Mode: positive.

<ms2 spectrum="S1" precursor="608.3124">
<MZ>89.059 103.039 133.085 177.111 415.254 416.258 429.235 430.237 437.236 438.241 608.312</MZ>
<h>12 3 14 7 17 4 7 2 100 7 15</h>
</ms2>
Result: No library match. No formula scored well. By mass alone: 133.085 C6H13O3+, 89.059 C4H9O2+. Retention 130 s.

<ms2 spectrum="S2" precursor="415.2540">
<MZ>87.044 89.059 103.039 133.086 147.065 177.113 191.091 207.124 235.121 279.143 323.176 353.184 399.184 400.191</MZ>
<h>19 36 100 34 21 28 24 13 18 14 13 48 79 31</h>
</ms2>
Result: [M+H]+ of C18H38O10; best candidate, uncertain: Nonaethylene glycol, OCCOCCOCCOCCOCCOCCOCCOCCOCCO. This scan alone may not settle the call. Retention 130 s.
Candidates for C18H38O10 [M+H]+, with the chance of each: Nonaethylene glycol, OCCOCCOCCOCCOCCOCCOCCOCCOCCO: 0.59; OCCOCCOCCOCCOCCOCC(O)CCC(CO)(CO)CO: 0.05; OCCOCCOCCOCC(COCCO)COCCOCCOCCO: 0.04; none of these: 0.32
Annotated peaks: 87.044 = C4H7O2+; 89.059 = C4H9O2+; 103.039 = C4H7O3+; 133.086 = C6H13O3+; 147.065 = C6H11O4+; 191.091 = C8H15O5+

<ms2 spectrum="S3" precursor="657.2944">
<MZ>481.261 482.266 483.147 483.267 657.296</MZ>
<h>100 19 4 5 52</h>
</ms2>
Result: Ion C26H50NaO17+, likely [M+Na]+ of C26H50O17; structure open. Retention 131 s.
Candidates for C26H50O17 [M+Na]+, with the chance of each: O=C(O)C1OC(OCCOCCOCCOCCOCCOCCOCCOCCOCCOCCO)C(O)C(O)C1O (in silico): 0.15; none of these: 0.85
Annotated peaks: 481.261 = C20H42NaO11+; 657.296 = precursor

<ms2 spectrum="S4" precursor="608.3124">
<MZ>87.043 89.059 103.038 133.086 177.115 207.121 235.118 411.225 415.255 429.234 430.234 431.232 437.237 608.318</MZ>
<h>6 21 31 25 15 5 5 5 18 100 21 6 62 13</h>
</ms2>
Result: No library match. No formula scored well. By mass alone: 133.086 C6H13O3+, 103.038 C4H7O3+, 89.059 C4H9O2+. Retention 131 s.

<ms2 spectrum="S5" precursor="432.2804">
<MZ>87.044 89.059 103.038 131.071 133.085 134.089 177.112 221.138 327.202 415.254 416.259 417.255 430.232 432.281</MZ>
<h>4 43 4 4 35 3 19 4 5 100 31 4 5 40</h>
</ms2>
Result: Ion formula C18H42NO10+; adduct and structure open. Retention 133 s.

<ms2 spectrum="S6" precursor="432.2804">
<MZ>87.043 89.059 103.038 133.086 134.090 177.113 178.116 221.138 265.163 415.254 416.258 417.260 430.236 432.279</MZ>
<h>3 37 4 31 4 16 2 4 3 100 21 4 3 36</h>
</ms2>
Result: Ion formula C18H42NO10+; adduct and structure open. Retention 134 s.

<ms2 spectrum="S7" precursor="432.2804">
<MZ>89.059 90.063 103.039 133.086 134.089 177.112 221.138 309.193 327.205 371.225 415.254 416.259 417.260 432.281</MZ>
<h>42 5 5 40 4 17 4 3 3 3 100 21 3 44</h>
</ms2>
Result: [M+NH4]+ of C18H38O10; probably Nonaethylene glycol, OCCOCCOCCOCCOCCOCCOCCOCCOCCO or a near isomer. Class: Organooxygen compounds. Retention 135 s.
Candidates for C18H38O10 [M+NH4]+, with the chance of each: Nonaethylene glycol, OCCOCCOCCOCCOCCOCCOCCOCCOCCO: 0.44; none of these: 0.56
Annotated peaks: 89.059 = C4H9O2+; 103.039 = C4H7O3+; 133.086 = C6H13O3+; 177.112 = C8H17O4+; 221.138 = C10H21O5+; 415.254 = C18H39O10+ (NH3 lost); 432.281 = precursor

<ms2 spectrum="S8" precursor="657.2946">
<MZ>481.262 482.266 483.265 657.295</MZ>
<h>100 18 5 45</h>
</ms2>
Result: Ion C26H50NaO17+, likely [M+Na]+ of C26H50O17; structure open. Retention 136 s.
Candidates for C26H50O17 [M+Na]+, with the chance of each: O=C(O)C1OC(OCCOCCOCCOCCOCCOCCOCCOCCOCCOCCO)C(O)C(O)C1O (in silico): 0.15; none of these: 0.85
Annotated peaks: 481.262 = C20H42NaO11+; 657.295 = precursor

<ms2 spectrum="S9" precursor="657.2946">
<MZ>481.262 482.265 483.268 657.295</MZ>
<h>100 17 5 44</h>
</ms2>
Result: Ion C26H50NaO17+, likely [M+Na]+ of C26H50O17; structure open. Retention 137 s.
Candidates for C26H50O17 [M+Na]+, with the chance of each: O=C(O)C1OC(OCCOCCOCCOCCOCCOCCOCCOCCOCCOCCO)C(O)C(O)C1O (in silico): 0.15; none of these: 0.85
Annotated peaks: 481.262 = C20H42NaO11+; 657.295 = precursor

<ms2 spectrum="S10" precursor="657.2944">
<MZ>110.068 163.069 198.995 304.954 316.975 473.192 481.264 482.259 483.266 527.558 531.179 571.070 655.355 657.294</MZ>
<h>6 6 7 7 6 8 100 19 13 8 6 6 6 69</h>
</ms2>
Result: Ion C26H50NaO17+, likely [M+Na]+ of C26H50O17; structure open. This scan alone may not settle the call. Retention 139 s.
Candidates for C26H50O17 [M+Na]+, with the chance of each: O=C(O)C1OC(OCCOCCOCCOCCOCCOCCOCCOCCOCCOCCO)C(O)C(O)C1O (in silico): 0.11; none of these: 0.89
Annotated peaks: 481.264 = C22H41O11+; 657.294 = precursor

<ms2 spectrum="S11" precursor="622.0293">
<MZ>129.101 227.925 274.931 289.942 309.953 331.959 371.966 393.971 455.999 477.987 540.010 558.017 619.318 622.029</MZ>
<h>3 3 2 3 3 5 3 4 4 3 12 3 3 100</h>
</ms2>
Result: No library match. No formula scored well. By mass alone: 129.101 C6H13N2O+. Retention 142 s.

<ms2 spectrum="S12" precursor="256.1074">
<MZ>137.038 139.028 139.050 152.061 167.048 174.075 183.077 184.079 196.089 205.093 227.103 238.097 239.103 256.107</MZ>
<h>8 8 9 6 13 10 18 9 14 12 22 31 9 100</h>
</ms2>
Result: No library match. No formula scored well. Losses from the precursor: H2O to 238.097. Retention 147 s.

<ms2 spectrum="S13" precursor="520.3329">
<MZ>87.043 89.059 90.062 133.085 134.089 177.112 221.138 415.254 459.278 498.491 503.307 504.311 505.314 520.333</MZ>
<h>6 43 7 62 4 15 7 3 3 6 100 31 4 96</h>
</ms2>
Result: Ion formula C22H50NO12+; adduct and structure open. Retention 149 s.

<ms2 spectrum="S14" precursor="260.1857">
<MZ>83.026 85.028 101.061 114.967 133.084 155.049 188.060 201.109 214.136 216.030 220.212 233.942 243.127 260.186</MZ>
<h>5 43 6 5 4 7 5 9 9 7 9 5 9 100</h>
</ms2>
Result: Ion formula C13H26NO4+; adduct and structure open. Retention 150 s.

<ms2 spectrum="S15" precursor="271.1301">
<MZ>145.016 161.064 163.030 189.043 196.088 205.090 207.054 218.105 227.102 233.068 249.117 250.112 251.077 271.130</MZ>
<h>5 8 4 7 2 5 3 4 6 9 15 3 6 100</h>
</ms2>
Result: Reads as calcium adduct ion (CaC9H24N2O3Na+). Retention 152 s.

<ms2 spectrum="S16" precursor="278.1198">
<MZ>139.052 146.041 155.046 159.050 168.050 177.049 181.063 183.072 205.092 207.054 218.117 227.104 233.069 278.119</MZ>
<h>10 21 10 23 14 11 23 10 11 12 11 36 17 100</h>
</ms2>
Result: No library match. No formula scored well. Retention 155 s.

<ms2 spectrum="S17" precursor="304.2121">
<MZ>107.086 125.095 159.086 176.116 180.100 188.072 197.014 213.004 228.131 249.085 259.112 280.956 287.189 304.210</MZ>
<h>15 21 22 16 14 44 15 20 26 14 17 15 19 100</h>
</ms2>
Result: Ion formula C15H30NO5+; adduct and structure open. This scan alone may not settle the call. Much of the strong signal is not assigned to this ion. Retention 155 s.

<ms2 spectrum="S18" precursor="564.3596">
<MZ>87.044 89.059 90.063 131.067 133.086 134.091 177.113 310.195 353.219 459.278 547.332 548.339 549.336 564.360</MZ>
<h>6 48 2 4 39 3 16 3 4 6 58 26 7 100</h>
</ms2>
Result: Likely dodecaethylene glycol, OCCOCCOCCOCCOCCOCCOCCOCCOCCOCCOCCOCCO (C24H50O13, [M+NH4]+). This scan alone may not settle the call. Retention 157 s.
Candidates for C24H50O13 [M+NH4]+, with the chance of each: dodecaethylene glycol, OCCOCCOCCOCCOCCOCCOCCOCCOCCOCCOCCOCCO: 0.78; none of these: 0.22
Annotated peaks: 87.044 = C4H7O2+; 89.059 = C4H9O2+ (piece *CCOCCO); 133.086 = C6H13O3+ (piece *CCOCCOCCO); 459.278 = C20H43O11+ (piece *OCCOCCOCCOCCOCCOCCOCCOCCOCCOCCO); 547.332 = C24H51O13+ (NH3 lost); 564.360 = precursor

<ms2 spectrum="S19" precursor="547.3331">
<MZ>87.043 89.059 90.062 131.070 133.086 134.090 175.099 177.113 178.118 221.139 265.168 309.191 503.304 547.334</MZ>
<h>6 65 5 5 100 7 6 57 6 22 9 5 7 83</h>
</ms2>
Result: Likely dodecaethylene glycol, OCCOCCOCCOCCOCCOCCOCCOCCOCCOCCOCCOCCO (C24H50O13, [M+H]+). This scan alone may not settle the call. Retention 158 s.
Candidates for C24H50O13 [M+H]+, with the chance of each: dodecaethylene glycol, OCCOCCOCCOCCOCCOCCOCCOCCOCCOCCOCCOCCO: 0.77; none of these: 0.23
Annotated peaks: 87.043 = C4H7O2+; 89.059 = C4H9O2+ (piece *CCOCCO); 131.070 = C6H11O3+; 133.086 = C6H13O3+ (piece *CCOCCOCCO); 309.191 = C14H29O7+ (piece *CCOCCOCCOCCOCCOCCOCCO); 503.304 = C22H47O12+ (C2H4O lost); 547.334 = precursor

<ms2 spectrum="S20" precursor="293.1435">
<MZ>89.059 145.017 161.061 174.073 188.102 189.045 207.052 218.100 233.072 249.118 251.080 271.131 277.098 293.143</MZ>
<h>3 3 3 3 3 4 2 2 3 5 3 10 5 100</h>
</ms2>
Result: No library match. No formula scored well. By mass alone: 89.059 C4H9O2+. Retention 160 s.

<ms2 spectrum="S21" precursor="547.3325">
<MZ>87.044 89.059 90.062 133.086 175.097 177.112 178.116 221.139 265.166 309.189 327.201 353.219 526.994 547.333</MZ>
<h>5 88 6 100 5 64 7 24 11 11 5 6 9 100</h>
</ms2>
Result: [M+H]+ of C24H50O13; probably dodecaethylene glycol, OCCOCCOCCOCCOCCOCCOCCOCCOCCOCCOCCOCCO or a near isomer. Class: Organooxygen compounds. Retention 160 s.
Candidates for C24H50O13 [M+H]+, with the chance of each: dodecaethylene glycol, OCCOCCOCCOCCOCCOCCOCCOCCOCCOCCOCCOCCO: 0.35; none of these: 0.65
Annotated peaks: 87.044 = C4H7O2+; 89.059 = C4H9O2+; 133.086 = C6H13O3+; 177.112 = C8H17O4+; 327.201 = C14H31O8+; 547.333 = precursor

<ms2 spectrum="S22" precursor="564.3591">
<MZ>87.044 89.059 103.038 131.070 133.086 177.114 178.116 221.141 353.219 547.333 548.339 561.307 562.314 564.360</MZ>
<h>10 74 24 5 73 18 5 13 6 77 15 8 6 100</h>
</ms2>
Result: Ion formula C24H54NO13+; adduct and structure open. Class: Organooxygen compounds. Retention 160 s.
Annotated peaks: 87.044 = C4H7O2+; 89.059 = C4H9O2+; 103.038 = C4H7O3+; 131.070 = C6H11O3+; 133.086 = C6H13O3+; 177.114 = C11H15NO+•; 221.141 = C13H19NO2+•; 564.360 = precursor

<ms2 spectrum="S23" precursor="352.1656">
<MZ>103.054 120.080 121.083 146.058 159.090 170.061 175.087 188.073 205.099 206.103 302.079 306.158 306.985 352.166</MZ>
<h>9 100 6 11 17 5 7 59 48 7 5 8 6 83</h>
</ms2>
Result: Ion formula C20H22N3O3+; adduct and structure open. This scan alone may not settle the call. Retention 162 s.

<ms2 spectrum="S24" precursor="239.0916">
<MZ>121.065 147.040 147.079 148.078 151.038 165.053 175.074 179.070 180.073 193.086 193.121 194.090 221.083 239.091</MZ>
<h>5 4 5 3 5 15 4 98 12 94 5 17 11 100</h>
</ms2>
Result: Ion C12H15O5+, likely [M+H]+ of C12H14O5; structure open. This scan alone may not settle the call. Retention 162 s.
Candidates for C12H14O5 [M+H]+, with the chance of each: 3-carboxy-4-methyl-5-propylene-2-furanpropanoic acid, CC=Cc1oc(CCC(=O)O)c(C(=O)O)c1C: 0.32; 3,4-dimethyl-5-carboxyethyl-2-furanacrylic acid, Cc1c(C=CC(=O)O)oc(CCC(=O)O)c1C: 0.13; CC1=CC(=O)C(CC(=O)O)(CC(=O)O)C(C)=C1: 0.03; CC1=CC=C(C)C(CC(=O)O)(CC(=O)O)C1=O: 0.03; none of these: 0.49
Annotated peaks: 121.065 = C8H9O+; 151.038 = C8H7O3+ (C4H8O2 lost); 165.053 = C9H9O3+ (C3H6O2 lost); 179.070 = C10H11O3+ (C2H4O2 lost); 193.086 = C11H13O3+ (CH2O2 lost); 239.091 = precursor

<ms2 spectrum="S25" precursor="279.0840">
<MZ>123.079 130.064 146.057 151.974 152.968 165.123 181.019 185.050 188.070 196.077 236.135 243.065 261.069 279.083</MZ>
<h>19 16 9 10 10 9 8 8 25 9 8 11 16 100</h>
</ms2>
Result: Ion formula probably C12H16NaO6+. This scan alone may not settle the call. Retention 163 s.

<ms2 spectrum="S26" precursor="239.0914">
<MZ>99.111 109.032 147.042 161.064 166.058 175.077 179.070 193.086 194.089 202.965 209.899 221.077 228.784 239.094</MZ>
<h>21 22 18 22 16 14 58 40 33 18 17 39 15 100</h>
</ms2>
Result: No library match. No formula scored well. Losses from the precursor: CH2O2 to 193.086, C2H4O2 to 179.070. Retention 164 s.

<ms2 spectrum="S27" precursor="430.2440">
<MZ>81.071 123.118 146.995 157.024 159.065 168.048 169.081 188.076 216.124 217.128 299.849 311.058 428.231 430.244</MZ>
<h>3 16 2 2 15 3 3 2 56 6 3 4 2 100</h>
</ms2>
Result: Ion formula C21H36NO8+; adduct and structure open. This scan alone may not settle the call. Retention 165 s.

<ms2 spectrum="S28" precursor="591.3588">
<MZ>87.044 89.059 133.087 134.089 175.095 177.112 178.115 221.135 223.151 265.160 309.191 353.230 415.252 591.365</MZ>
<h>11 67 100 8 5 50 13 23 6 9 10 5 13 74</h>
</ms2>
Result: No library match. No formula scored well. By mass alone: 89.059 C4H9O2+, 87.044 C4H7O2+. Retention 168 s.

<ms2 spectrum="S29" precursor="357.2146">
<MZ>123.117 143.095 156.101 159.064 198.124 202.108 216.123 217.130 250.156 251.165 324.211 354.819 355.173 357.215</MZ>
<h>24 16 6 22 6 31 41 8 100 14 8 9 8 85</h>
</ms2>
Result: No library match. No formula scored well. By mass alone: 156.101 C8H14NO2+, 123.117 C9H15+. Retention 171 s.

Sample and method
Sample origin: Homo sapiens
MS platform: maXis 4G
Preparation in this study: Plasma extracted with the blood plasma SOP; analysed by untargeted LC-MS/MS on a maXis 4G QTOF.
Material: blood plasma
Clinical group: liver cirrhosis
Title: Nobel twin study blood plasma
